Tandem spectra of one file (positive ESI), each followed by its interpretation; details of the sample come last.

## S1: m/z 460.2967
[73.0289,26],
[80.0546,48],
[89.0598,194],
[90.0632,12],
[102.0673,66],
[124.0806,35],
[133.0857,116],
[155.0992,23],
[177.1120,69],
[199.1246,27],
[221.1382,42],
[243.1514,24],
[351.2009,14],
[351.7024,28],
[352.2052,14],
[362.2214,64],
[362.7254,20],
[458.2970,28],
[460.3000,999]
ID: Low-mass fragments fit 89.0598 C4H9O2+, 73.0289 C3H5O2+. Commonly read as 89.0598 (polyethylene glycol unit), though other structures fit. No formula scored well. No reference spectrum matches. It comes off at 14.1 min.

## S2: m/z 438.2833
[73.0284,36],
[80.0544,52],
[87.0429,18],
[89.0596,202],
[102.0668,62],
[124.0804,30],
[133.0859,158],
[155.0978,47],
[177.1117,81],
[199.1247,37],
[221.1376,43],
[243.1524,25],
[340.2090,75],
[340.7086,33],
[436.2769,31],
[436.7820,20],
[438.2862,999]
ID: Low-mass fragments fit 89.0596 C4H9O2+, 87.0429 C4H7O2+, 73.0284 C3H5O2+. Commonly read as 89.0596 (polyethylene glycol unit), though other structures fit. No formula scored well. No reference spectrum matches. It comes off at 14.1 min.

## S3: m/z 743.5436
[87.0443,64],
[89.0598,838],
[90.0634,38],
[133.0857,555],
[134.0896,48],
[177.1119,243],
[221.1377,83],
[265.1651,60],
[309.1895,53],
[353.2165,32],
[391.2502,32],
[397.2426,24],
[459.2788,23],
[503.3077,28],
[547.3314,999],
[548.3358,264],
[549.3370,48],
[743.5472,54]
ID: Best ion formula, uncertain: C38H79O13+. (p = 0.59). It comes off at 14.3 min.
Fragment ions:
m/z 743.5472 C38H79O13+ (precursor)
m/z 547.3314 C24H51O13+
m/z 309.1895 C14H29O7+
m/z 265.1651 C12H25O6+
m/z 221.1377 C10H21O5+
m/z 177.1119 C8H17O4+
m/z 133.0857 C6H13O3+
m/z 89.0598 C4H9O2+
m/z 87.0443 C4H7O2+
Structure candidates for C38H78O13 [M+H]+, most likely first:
CCCCCCCCCCCCCCOCCOCCOCCOCCOCCOCCOCCOCCOCCOCCOCCOCCO, p=0.10
not listed, p=0.90

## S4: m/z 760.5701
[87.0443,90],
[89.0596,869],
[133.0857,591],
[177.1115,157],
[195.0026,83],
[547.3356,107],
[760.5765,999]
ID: Tentatively CCCCCCCCCCCCCCOCCOCCOCCOCCOCCOCCOCCOCCOCCOCCOCCOCCO or a related isomer (C38H78O13, [M+NH4]+). (p = 0.64). It comes off at 14.3 min.
Fragment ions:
m/z 760.5765 C38H82NO13+ (precursor)
m/z 547.3356 C24H51O13+
m/z 177.1115 C8H17O4+
m/z 133.0857 C6H13O3+
m/z 89.0596 C4H9O2+
m/z 87.0443 C4H7O2+
Structure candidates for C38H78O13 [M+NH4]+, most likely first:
CCCCCCCCCCCCCCOCCOCCOCCOCCOCCOCCOCCOCCOCCOCCOCCOCCO, p=0.64
not listed, p=0.36

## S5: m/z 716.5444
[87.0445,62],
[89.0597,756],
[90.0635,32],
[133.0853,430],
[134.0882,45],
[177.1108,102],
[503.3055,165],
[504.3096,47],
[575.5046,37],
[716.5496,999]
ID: Likely formula C36H74O12 ([M+NH4]+, ion C36H78NO12+). (p = 0.76). It comes off at 14.3 min.
Fragment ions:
m/z 716.5496 C36H78NO12+ (precursor)
m/z 503.3055 C22H47O12+
m/z 177.1108 C8H17O4+
m/z 133.0853 C6H13O3+
m/z 89.0597 C4H9O2+
m/z 87.0445 C4H7O2+
Structure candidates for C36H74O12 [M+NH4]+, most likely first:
CCCCCCCCCCCCCCOCCOCCOCCOCCOCCOCCOCCOCCOCCOCCOCCO, p=0.46
not listed, p=0.54

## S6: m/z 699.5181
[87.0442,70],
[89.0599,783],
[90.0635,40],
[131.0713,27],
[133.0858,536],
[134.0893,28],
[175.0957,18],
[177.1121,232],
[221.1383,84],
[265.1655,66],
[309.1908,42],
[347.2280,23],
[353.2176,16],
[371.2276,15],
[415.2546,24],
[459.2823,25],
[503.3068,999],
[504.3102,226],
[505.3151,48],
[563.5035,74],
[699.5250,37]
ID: Likely formula C36H74O12 ([M+H]+, ion C36H75O12+). Likely class: Organooxygen compounds. (p = 0.86). It comes off at 14.3 min.
Fragment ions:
m/z 699.5250 C36H75O12+ (precursor)
m/z 503.3068 C22H47O12+
m/z 309.1908 C14H29O7+
m/z 265.1655 C12H25O6+
m/z 221.1383 C10H21O5+
m/z 177.1121 C8H17O4+
m/z 133.0858 C6H13O3+
m/z 89.0599 C4H9O2+
m/z 87.0442 C4H7O2+
Structure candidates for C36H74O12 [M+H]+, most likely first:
CCCCCCCCCCCCCCOCCOCCOCCOCCOCCOCCOCCOCCOCCOCCOCCO, p=0.33
not listed, p=0.67

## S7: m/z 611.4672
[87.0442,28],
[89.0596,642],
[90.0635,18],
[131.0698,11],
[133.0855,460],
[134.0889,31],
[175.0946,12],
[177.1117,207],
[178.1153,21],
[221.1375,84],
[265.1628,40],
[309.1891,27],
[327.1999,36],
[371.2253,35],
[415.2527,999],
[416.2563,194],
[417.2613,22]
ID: Best ion formula, uncertain: C32H67O10+. (p = 0.67). It comes off at 14.4 min.
Fragment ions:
m/z 415.2527 C18H39O10+
m/z 265.1628 C12H25O6+
m/z 221.1375 C10H21O5+
m/z 177.1117 C8H17O4+
m/z 133.0855 C6H13O3+
m/z 89.0596 C4H9O2+
Structure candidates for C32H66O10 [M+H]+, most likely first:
CCCCCCCCCCCCCCOCCOCCOCCOCCOCCOCCOCCOCCOCCO, p=0.35
not listed, p=0.65

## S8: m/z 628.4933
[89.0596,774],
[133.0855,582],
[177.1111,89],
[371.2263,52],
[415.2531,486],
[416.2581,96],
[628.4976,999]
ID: Likely formula C32H66O10 ([M+NH4]+, ion C32H70NO10+). Likely class: Organooxygen compounds. (p = 0.78). It comes off at 14.5 min.
Fragment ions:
m/z 628.4976 C32H70NO10+ (precursor)
m/z 415.2531 C18H39O10+
m/z 371.2263 C16H35O9+
m/z 177.1111 C8H17O4+
m/z 133.0855 C6H13O3+
m/z 89.0596 C4H9O2+
Structure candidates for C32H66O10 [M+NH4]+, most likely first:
CCCCCCCCCCCCCCOCCOCCOCCOCCOCCOCCOCCOCCOCCO, p=0.29
CCCCCCCCCCCCC(C)OCCOCCOCCOCCOCCOCCOCCOCCOCCO (in silico), p=0.04
not listed, p=0.67

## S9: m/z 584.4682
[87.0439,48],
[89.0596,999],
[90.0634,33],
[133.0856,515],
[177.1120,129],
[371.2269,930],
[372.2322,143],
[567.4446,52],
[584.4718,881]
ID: Tentatively CCCCCCCCCCCCCCOCCOCCOCCOCCOCCOCCOCCOCCO or a related isomer (C30H62O9, [M+NH4]+). Likely class: Organooxygen compounds. (p = 0.59). It comes off at 14.5 min.
Fragment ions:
m/z 584.4718 C30H66NO9+ (precursor)
m/z 567.4446 C30H63O9+ (loss of NH3)
m/z 371.2269 C16H35O9+
m/z 177.1120 C8H17O4+
m/z 133.0856 C6H13O3+
m/z 89.0596 C4H9O2+
m/z 87.0439 C4H7O2+
Structure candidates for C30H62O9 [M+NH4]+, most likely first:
CCCCCCCCCCCCCCOCCOCCOCCOCCOCCOCCOCCOCCO, p=0.59
not listed, p=0.41

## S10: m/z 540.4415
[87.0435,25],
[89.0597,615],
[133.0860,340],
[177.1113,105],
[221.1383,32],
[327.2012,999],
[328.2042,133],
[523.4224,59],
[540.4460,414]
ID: Tentatively CCCCCCCCCCCCCCOCCOCCOCCOCCOCCOCCOCCO or a related isomer (C28H58O8, [M+NH4]+). (p = 0.60). It comes off at 14.5 min.
Fragment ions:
m/z 540.4460 C28H62NO8+ (precursor)
m/z 523.4224 C28H59O8+ (loss of NH3)
m/z 327.2012 C14H31O8+
Structure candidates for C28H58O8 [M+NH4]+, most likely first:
CCCCCCCCCCCCCCOCCOCCOCCOCCOCCOCCOCCO, p=0.60
not listed, p=0.40

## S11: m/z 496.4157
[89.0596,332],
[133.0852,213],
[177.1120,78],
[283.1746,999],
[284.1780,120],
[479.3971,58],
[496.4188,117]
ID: Likely formula C26H54O7 ([M+NH4]+, ion C26H58NO7+). (p = 0.89). It comes off at 14.6 min.
Fragment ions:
m/z 496.4188 C26H58NO7+ (precursor)
m/z 479.3971 C26H55O7+ (loss of NH3)
m/z 283.1746 C12H27O7+
Structure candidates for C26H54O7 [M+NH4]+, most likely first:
3,6,9,12,15,18-Hexaoxadotriacontan-1-ol, CCCCCCCCCCCCCCOCCOCCOCCOCCOCCOCCO, p=0.30
CCCCCCCCCCCCC(C)OCCOCCOCCOCCOCCOCCO (in silico), p=0.07
not listed, p=0.63

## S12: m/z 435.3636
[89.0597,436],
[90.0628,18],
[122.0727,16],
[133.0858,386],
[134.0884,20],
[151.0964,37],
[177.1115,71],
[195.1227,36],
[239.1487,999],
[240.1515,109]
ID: Tentatively CCCCCCCCCCCCCCOCCOCCOCCOCCOCCO or a related isomer (C24H50O6, [M+H]+). Likely class: Organooxygen compounds. (p = 0.52). It comes off at 14.7 min.
Fragment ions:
m/z 239.1487 C10H23O6+
Structure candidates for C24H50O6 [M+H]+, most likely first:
CCCCCCCCCCCCCCOCCOCCOCCOCCOCCO, p=0.52
not listed, p=0.48

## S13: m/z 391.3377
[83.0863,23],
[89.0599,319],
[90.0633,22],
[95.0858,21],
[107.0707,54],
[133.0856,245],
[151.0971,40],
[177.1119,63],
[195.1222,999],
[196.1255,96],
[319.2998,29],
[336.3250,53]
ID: [M+H]+ of C22H46O5; probably 2-[2-[2-(2-tetradecoxyethoxy)ethoxy]ethoxy]ethanol, CCCCCCCCCCCCCCOCCOCCOCCOCCO or a near isomer. Likely class: Organooxygen compounds. (p = 0.71). It comes off at 14.7 min.
Fragment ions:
m/z 195.1222 C8H19O5+
m/z 151.0971 C6H15O4+
m/z 107.0707 C4H11O3+
Structure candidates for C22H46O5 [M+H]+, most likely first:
2-[2-[2-(2-tetradecoxyethoxy)ethoxy]ethoxy]ethanol, CCCCCCCCCCCCCCOCCOCCOCCOCCO, p=0.71
not listed, p=0.29

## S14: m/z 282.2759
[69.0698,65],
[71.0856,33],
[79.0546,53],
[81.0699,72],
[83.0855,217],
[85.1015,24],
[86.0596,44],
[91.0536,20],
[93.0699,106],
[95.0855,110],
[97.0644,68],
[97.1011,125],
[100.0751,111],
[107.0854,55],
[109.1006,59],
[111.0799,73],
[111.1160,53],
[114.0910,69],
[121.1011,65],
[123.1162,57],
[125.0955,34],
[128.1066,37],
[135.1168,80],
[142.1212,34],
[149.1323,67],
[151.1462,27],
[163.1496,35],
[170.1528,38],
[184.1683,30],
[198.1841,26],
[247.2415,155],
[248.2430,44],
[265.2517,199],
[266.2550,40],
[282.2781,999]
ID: A weak lead: FA 18:1 amide, C18H35NO, [M+H]+. (p = 0.68). It comes off at 14.8 min.
Fragment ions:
m/z 282.2781 C18H36NO+ (precursor)
m/z 265.2517 C18H33O+ (loss of NH3)
m/z 247.2415 C18H31+ (loss of H2O + NH3)
m/z 198.1841 C12H24NO+ (loss of C6H12)
m/z 184.1683 C11H22NO+ (loss of C7H14)
m/z 170.1528 C10H20NO+
m/z 149.1323 C11H17+
m/z 142.1212 C8H16NO+
m/z 135.1168 C10H15+
m/z 128.1066 C7H14NO+
m/z 125.0955 C8H13O+
m/z 123.1162 C9H15+
m/z 121.1011 C9H13+
m/z 114.0910 C6H12NO+
m/z 111.1160 C8H15+
m/z 111.0799 C7H11O+
m/z 109.1006 C8H13+
m/z 107.0854 C8H11+
m/z 100.0751 C5H10NO+
m/z 97.1011 C7H13+
m/z 97.0644 C6H9O+
m/z 95.0855 C7H11+
m/z 93.0699 C7H9+
m/z 91.0536 C7H7+
m/z 86.0596 C4H8NO+
m/z 85.1015 C6H13+
m/z 83.0855 C6H11+
m/z 81.0699 C6H9+
m/z 79.0546 C6H7+
m/z 71.0856 C5H11+
m/z 69.0698 C5H9+

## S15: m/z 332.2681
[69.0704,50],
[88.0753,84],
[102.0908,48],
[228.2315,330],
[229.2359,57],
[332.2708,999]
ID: Tentatively N-(3-chloropropyl)hexadecanamide, CCCCCCCCCCCCCCCC(=O)NCCCCl or a related isomer (C19H38ClNO, [M+H]+). (p = 0.51). It comes off at 15.4 min.
Fragment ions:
m/z 332.2708 C19H39ClNO+ (precursor)
m/z 228.2315 C14H30NO+
m/z 102.0908 C5H12NO+
m/z 88.0753 C4H10NO+
m/z 69.0704 C5H9+

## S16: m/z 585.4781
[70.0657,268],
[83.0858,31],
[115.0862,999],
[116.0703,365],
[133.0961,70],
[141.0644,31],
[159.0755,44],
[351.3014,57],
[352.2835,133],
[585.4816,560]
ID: Best ion formula, uncertain: C33H65N2O6+. (p = 0.73). It comes off at 15.9 min.
Fragment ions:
m/z 585.4816 C33H65N2O6+ (precursor)
m/z 352.2835 C21H38NO3+
m/z 351.3014 C21H39N2O2+
m/z 159.0755 C6H11N2O3+
m/z 133.0961 C5H13N2O2+
m/z 116.0703 C5H10NO2+
m/z 115.0862 C5H11N2O+
m/z 70.0657 C4H8N+

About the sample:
Sample origin: Burkholderia
MS platform: impact
Extract: ethyl acetate
Time: 48 h
Medium: LB
Study: Burkholderia trimethoprim LB
